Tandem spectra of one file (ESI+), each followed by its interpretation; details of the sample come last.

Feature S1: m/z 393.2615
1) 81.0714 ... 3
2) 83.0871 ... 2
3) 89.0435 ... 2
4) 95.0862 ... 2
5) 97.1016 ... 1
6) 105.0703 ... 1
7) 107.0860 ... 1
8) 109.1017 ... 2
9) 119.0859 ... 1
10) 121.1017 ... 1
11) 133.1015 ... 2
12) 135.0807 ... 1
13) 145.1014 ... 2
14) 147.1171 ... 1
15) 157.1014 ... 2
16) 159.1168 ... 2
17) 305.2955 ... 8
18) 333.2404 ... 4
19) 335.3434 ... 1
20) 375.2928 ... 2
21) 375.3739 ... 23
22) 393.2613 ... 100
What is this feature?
Composition C21H38NaO5+; not identified further. This ion alone may not settle the call. Elutes at 598 s.

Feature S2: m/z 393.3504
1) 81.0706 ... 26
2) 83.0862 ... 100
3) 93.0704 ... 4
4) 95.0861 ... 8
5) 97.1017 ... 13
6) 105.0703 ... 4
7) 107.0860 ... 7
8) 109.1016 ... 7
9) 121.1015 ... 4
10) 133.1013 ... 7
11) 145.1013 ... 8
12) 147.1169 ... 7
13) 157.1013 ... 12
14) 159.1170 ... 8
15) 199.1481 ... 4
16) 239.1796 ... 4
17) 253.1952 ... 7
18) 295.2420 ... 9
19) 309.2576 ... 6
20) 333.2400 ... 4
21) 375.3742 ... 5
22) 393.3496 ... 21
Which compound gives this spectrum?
Tentative composition C29H45+. (p = 0.83). Elutes at 608 s.
Assigned peaks: 393.3496 C29H45+ (precursor); 309.2576 C23H33+; 295.2420 C22H31+; 253.1952 C19H25+; 239.1796 C18H23+; 159.1170 C12H15+; 157.1013 C12H13+; 147.1169 C11H15+; 145.1013 C11H13+; 133.1013 C10H13+; 121.1015 C9H13+; 109.1016 C8H13+; 107.0860 C8H11+; 105.0703 C8H9+; 97.1017 C7H13+; 95.0861 C7H11+; 93.0704 C7H9+; 83.0862 C6H11+; 81.0706 C6H9+
Chance of each structure: 0.08 7alpha-Hydroxystigmasterol, CCC(C=CC(C)C1CCC2C3C(O)C=C4CC(O)CCC4(C)C3CCC12C)C(C)C as [M+H-2H2O]+; 0.05 CCC(C=CC(C)C1CCC2C3C=CC4=CC=CCC4(C)C3CCC12C)C(C)C as [M+H]+; 0.05 CCC(C=CC(C)C1CCC2C3CC=C4CC(O)CC(O)C4(C)C3CCC12C)C(C)C as [M+H-2H2O]+; 0.82 other

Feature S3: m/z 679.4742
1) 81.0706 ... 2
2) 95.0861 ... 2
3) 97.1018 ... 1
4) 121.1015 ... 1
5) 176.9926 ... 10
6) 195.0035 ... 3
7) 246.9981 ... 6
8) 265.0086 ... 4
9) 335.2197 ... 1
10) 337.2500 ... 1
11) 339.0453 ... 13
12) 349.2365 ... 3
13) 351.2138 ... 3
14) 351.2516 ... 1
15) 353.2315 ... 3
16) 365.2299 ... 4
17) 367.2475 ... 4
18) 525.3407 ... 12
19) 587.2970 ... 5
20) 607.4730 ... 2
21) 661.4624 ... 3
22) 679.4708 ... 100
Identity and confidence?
Fragments with one fitting formula: 121.1015 C9H13+, 97.1018 C7H13+, 95.0861 C7H11+, 81.0706 C6H9+. Elutes at 580 s.

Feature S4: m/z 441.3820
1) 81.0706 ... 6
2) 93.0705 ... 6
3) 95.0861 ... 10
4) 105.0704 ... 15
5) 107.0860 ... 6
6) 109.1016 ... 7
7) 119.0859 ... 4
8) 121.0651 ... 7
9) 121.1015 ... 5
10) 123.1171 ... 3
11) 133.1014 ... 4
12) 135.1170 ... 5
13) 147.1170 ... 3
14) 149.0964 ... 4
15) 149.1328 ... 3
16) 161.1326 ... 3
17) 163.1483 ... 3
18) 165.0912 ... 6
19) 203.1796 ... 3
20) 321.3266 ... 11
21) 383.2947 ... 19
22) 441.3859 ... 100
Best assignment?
Fragments with one fitting formula: 163.1483 C12H19+, 161.1326 C12H17+, 149.1328 C11H17+, 149.0964 C10H13O+, 147.1170 C11H15+, 135.1170 C10H15+, 133.1014 C10H13+, 123.1171 C9H15+, 121.1015 C9H13+, 121.0651 C8H9O+, 119.0859 C9H11+, 109.1016 C8H13+, 107.0860 C8H11+, 105.0704 C8H9+, 95.0861 C7H11+, 93.0705 C7H9+, 81.0706 C6H9+. Elutes at 596 s.

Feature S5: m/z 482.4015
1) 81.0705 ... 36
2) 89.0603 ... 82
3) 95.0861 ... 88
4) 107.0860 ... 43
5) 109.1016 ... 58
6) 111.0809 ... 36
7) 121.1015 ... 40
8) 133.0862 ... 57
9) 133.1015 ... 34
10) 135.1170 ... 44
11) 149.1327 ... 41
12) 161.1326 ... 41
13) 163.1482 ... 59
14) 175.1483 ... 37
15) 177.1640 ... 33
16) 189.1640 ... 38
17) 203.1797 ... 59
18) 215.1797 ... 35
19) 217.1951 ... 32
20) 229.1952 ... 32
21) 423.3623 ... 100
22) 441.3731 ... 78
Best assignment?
Fragments with one fitting formula: 163.1482 C12H19+, 161.1326 C12H17+, 149.1327 C11H17+, 135.1170 C10H15+, 133.1015 C10H13+, 133.0862 C6H13O3+, 121.1015 C9H13+, 111.0809 C7H11O+, 109.1016 C8H13+, 107.0860 C8H11+, 95.0861 C7H11+, 89.0603 C4H9O2+, 81.0705 C6H9+. Elutes at 593 s.

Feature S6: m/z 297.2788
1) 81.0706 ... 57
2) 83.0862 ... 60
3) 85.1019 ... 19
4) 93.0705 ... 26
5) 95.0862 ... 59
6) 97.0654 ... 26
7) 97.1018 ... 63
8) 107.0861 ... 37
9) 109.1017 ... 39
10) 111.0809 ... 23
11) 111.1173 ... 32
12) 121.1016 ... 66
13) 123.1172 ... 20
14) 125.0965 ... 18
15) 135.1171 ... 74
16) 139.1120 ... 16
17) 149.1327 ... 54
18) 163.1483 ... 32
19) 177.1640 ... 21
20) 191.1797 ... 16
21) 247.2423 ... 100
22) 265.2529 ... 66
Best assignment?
C19H37O2+; most likely C19H36O2 as [M+H]+. No structure assigned. Likely class: Fatty Acyls. (p = 0.84). Elutes at 656 s.
Assigned peaks: 265.2529 C18H33O+; 247.2423 C18H31+; 163.1483 C12H19+; 149.1327 C11H17+; 139.1120 C9H15O+; 135.1171 C10H15+; 125.0965 C8H13O+; 123.1172 C9H15+; 121.1016 C9H13+; 111.1173 C8H15+; 111.0809 C7H11O+; 109.1017 C8H13+; 107.0861 C8H11+; 97.1018 C7H13+; 97.0654 C6H9O+; 95.0862 C7H11+; 93.0705 C7H9+; 85.1019 C6H13+; 83.0862 C6H11+; 81.0706 C6H9+

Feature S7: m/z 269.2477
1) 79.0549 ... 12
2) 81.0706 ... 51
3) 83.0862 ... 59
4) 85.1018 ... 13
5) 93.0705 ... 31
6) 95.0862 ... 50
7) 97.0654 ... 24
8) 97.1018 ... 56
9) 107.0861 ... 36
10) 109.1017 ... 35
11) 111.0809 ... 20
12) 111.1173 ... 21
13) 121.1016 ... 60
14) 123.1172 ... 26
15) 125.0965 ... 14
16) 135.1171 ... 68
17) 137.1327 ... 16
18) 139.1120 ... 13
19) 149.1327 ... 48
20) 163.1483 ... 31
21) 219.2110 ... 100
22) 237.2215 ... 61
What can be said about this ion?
Composition C17H33O2+; not identified further. Likely class: Fatty Acyls. (p = 1.00). Elutes at 598 s.
Assigned peaks: 237.2215 C16H29O+; 219.2110 C16H27+; 139.1120 C9H15O+; 137.1327 C10H17+; 135.1171 C10H15+; 125.0965 C8H13O+; 123.1172 C9H15+; 121.1016 C9H13+; 111.1173 C8H15+; 111.0809 C7H11O+; 109.1017 C8H13+; 107.0861 C8H11+; 97.1018 C7H13+; 97.0654 C6H9O+; 95.0862 C7H11+; 93.0705 C7H9+; 85.1018 C6H13+; 83.0862 C6H11+; 81.0706 C6H9+; 79.0549 C6H7+

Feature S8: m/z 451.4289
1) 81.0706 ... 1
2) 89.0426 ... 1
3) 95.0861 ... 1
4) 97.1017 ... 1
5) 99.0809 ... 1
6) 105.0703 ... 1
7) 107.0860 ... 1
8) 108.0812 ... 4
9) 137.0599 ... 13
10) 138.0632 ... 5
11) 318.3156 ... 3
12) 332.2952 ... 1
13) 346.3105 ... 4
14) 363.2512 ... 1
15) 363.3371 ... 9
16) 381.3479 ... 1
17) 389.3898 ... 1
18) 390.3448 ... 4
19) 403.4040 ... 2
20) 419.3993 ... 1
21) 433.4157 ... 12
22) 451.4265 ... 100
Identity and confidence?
Fragments with one fitting formula: 108.0812 C7H10N+, 105.0703 C8H9+, 99.0809 C6H11O+, 95.0861 C7H11+, 81.0706 C6H9+. Elutes at 606 s.

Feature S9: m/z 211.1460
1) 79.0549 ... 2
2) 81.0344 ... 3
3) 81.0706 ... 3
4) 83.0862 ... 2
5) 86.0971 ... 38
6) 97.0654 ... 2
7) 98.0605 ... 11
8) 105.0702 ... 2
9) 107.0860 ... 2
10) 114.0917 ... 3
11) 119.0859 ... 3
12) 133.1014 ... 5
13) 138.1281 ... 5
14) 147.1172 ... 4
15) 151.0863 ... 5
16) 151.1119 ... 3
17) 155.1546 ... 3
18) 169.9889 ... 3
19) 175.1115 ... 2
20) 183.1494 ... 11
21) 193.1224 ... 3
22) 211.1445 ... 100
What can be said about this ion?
C11H19N2O2+; most likely C11H18N2O2 as [M+H]+. No structure assigned. Likely class: Carboxylic acids and derivatives. (p = 0.81). Elutes at 853 s.
Assigned peaks: 211.1445 C11H19N2O2+ (precursor); 183.1494 C10H19N2O+; 155.1546 C9H19N2+; 151.1119 C10H15O+; 151.0863 C8H11N2O+; 138.1281 C9H16N+; 133.1014 C10H13+; 119.0859 C9H11+; 114.0917 C6H12NO+; 107.0860 C8H11+; 105.0702 C8H9+; 98.0605 C5H8NO+; 97.0654 C6H9O+; 86.0971 C5H12N+; 83.0862 C6H11+; 81.0706 C6H9+; 81.0344 C5H5O+; 79.0549 C6H7+

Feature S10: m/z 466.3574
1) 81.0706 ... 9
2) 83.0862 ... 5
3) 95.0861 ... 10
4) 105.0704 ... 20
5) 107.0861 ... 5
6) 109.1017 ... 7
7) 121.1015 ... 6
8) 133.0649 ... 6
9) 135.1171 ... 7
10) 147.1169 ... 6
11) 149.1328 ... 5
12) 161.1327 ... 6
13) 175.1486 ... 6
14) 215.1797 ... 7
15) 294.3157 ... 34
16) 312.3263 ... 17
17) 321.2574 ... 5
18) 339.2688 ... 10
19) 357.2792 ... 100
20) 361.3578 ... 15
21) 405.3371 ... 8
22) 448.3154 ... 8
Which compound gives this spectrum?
Fragments with one fitting formula: 161.1327 C12H17+, 149.1328 C11H17+, 147.1169 C11H15+, 135.1171 C10H15+, 121.1015 C9H13+, 109.1017 C8H13+, 107.0861 C8H11+, 105.0704 C8H9+, 95.0861 C7H11+, 83.0862 C6H11+, 81.0706 C6H9+. Elutes at 590 s.

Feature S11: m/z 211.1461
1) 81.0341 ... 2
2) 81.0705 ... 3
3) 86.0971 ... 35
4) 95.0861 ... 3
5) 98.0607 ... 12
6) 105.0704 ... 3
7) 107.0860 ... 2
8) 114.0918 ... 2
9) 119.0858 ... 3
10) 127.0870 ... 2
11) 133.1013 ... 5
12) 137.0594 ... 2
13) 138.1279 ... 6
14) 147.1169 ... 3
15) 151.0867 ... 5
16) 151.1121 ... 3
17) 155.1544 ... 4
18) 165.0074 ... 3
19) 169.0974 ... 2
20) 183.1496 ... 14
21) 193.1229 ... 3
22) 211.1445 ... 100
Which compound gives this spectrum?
C11H19N2O2+; most likely C11H18N2O2 as [M+H]+. No structure assigned. (p = 0.81). Elutes at 878 s.
Assigned peaks: 211.1445 C11H19N2O2+ (precursor); 183.1496 C10H19N2O+; 169.0974 C8H13N2O2+; 155.1544 C9H19N2+; 151.1121 C10H15O+; 151.0867 C8H11N2O+; 138.1279 C9H16N+; 137.0594 C8H9O2+; 133.1013 C10H13+; 127.0870 C6H11N2O+; 119.0858 C9H11+; 114.0918 C6H12NO+; 107.0860 C8H11+; 105.0704 C8H9+; 98.0607 C5H8NO+; 95.0861 C7H11+; 86.0971 C5H12N+; 81.0705 C6H9+; 81.0341 C5H5O+

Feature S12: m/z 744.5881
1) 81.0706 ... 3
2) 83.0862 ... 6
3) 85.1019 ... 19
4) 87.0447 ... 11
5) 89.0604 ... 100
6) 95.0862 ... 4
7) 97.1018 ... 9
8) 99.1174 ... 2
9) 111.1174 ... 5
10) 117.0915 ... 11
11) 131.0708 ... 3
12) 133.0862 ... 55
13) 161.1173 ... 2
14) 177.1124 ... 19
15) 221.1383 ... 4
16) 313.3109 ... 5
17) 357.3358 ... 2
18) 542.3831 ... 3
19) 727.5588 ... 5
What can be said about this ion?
Tentatively CCCCCCCCCCCCCCCCOCCOCCOCCOCCOCCOCCOCCOCCOCCOCCOCCO or a related isomer (C38H78O12, [M+NH4]+). Likely class: Organooxygen compounds. (p = 0.62). Elutes at 638 s.
Assigned peaks: 727.5588 C38H79O12+; 313.3109 C20H41O2+; 177.1124 C8H17O4+; 133.0862 C6H13O3+; 117.0915 C6H13O2+; 111.1174 C8H15+; 97.1018 C7H13+; 89.0604 C4H9O2+; 87.0447 C4H7O2+; 85.1019 C6H13+; 83.0862 C6H11+
Chance of each structure for C38H78O12 [M+NH4]+: 0.62 CCCCCCCCCCCCCCCCOCCOCCOCCOCCOCCOCCOCCOCCOCCOCCOCCO; 0.38 other

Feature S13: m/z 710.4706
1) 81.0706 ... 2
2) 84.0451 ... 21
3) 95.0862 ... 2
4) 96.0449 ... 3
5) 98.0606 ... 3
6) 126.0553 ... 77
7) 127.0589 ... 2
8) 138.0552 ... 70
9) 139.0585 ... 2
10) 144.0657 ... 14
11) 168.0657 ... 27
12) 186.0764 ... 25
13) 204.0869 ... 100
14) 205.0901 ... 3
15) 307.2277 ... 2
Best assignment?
Fragments with one fitting formula: 144.0657 C6H10NO3+, 138.0552 C7H8NO2+, 126.0553 C6H8NO2+, 84.0451 C4H6NO+. Elutes at 590 s.

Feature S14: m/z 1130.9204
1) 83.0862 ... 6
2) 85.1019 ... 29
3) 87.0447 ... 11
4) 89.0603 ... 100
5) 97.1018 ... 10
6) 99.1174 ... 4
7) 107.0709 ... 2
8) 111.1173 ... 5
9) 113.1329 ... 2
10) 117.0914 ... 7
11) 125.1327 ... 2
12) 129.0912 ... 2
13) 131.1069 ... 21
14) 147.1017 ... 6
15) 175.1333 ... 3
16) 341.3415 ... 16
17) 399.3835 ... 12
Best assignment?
Fragments with one fitting formula: 131.1069 C7H15O2+, 117.0914 C6H13O2+, 111.1173 C8H15+, 97.1018 C7H13+, 89.0603 C4H9O2+, 87.0447 C4H7O2+, 85.1019 C6H13+, 83.0862 C6H11+. Elutes at 675 s.

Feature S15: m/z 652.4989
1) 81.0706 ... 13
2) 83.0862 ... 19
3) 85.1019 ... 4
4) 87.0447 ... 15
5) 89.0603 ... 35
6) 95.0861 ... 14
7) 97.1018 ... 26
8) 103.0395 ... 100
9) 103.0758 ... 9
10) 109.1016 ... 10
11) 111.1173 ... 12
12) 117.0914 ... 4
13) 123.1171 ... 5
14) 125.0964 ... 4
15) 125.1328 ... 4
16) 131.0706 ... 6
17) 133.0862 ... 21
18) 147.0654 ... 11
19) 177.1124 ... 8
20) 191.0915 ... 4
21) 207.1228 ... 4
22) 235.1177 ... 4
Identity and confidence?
C34H70NO10+; most likely C34H66O10 as [M+NH4]+. No structure assigned. Likely class: Carboxylic acids and derivatives. (p = 0.86). Elutes at 638 s.
Assigned peaks: 235.1177 C10H19O6+; 191.0915 C8H15O5+; 147.0654 C6H11O4+; 131.0706 C6H11O3+; 125.1328 C9H17+; 123.1171 C9H15+; 117.0914 C6H13O2+; 111.1173 C8H15+; 109.1016 C8H13+; 103.0758 C5H11O2+; 103.0395 C4H7O3+; 97.1018 C7H13+; 95.0861 C7H11+; 87.0447 C4H7O2+; 85.1019 C6H13+; 83.0862 C6H11+; 81.0706 C6H9+
Chance of each structure for C34H66O10 [M+NH4]+: 0.21 CCCCCCCCC=CCCCCCCCCOCCOCCOCCOCCOCCOCCOCCOCC(=O)O (in silico); 0.79 other

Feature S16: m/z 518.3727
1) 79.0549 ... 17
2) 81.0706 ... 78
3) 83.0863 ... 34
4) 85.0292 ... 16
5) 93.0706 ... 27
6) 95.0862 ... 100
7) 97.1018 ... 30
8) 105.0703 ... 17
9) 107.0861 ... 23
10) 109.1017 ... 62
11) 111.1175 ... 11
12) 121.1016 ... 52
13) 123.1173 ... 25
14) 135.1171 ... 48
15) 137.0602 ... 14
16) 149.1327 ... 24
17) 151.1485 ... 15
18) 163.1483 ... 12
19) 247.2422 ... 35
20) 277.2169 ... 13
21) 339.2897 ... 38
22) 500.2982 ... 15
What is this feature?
Fragments with one fitting formula: 163.1483 C12H19+, 151.1485 C11H19+, 149.1327 C11H17+, 135.1171 C10H15+, 123.1173 C9H15+, 121.1016 C9H13+, 111.1175 C8H15+, 109.1017 C8H13+, 107.0861 C8H11+, 105.0703 C8H9+, 97.1018 C7H13+, 95.0862 C7H11+, 93.0706 C7H9+, 85.0292 C4H5O2+, 83.0863 C6H11+, 81.0706 C6H9+, 79.0549 C6H7+. Elutes at 580 s.

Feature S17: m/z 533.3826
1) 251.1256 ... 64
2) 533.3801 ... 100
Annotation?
Tentative composition C30H54NaO6+. This scan alone may not settle the call. (p = 0.56). Elutes at 635 s.
Assigned peaks: 533.3801 C30H54NaO6+ (precursor); 251.1256 C12H20NaO4+

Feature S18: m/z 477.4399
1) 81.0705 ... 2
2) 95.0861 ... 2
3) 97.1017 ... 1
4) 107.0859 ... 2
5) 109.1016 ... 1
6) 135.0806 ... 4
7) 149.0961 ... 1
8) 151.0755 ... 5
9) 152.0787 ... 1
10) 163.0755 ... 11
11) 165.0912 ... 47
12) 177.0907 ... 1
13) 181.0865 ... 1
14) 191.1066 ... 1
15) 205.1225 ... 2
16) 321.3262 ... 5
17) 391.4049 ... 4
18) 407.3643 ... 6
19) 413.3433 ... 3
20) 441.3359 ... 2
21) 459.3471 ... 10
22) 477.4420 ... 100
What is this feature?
Candidate ion formulas, none certain: C30H57N2O2+ (79% of fragment height). Elutes at 622 s.

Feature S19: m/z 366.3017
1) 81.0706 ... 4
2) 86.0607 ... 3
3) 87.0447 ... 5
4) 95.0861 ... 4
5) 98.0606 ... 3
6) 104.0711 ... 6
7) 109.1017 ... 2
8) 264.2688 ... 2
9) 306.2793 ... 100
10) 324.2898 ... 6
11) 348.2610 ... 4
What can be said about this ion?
C22H40NO3+; most likely C22H39NO3 as [M+H]+. No structure assigned. Likely class: Fatty Acyls. (p = 0.81). Elutes at 610 s.
Assigned peaks: 324.2898 C20H38NO2+; 306.2793 C20H36NO+; 104.0711 C4H10NO2+; 87.0447 C4H7O2+
Chance of each structure for C22H39NO3 [M+H]+: 0.22 CCCCCC=CCC=CCCCCCCCC(=O)NCCOC(C)=O (in silico); 0.78 other

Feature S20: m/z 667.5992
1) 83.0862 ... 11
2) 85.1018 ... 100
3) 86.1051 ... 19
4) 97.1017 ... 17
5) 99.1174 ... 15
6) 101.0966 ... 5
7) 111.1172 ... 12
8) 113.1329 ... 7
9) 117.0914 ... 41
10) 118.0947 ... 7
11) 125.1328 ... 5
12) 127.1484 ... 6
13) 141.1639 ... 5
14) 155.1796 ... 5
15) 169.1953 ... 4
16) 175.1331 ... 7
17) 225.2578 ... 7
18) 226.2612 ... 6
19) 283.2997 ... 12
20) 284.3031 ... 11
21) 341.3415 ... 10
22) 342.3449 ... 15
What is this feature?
Candidate ion formulas, none certain: C40H79N2O5+ (77% of fragment height). Fragments with one fitting formula: 155.1796 C11H23+, 141.1639 C10H21+, 127.1484 C9H19+, 125.1328 C9H17+, 117.0914 C6H13O2+, 113.1329 C8H17+, 111.1172 C8H15+, 101.0966 C6H13O+, 99.1174 C7H15+, 97.1017 C7H13+, 85.1018 C6H13+, 83.0862 C6H11+. Elutes at 740 s.

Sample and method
Species: Mus musculus
Mass spectrometer: Q Exactive
Preparation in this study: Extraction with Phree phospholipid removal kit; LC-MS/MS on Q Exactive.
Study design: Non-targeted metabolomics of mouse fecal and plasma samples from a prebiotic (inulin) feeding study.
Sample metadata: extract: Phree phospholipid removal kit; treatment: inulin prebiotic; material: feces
Study: Plasma and Fecal Samples
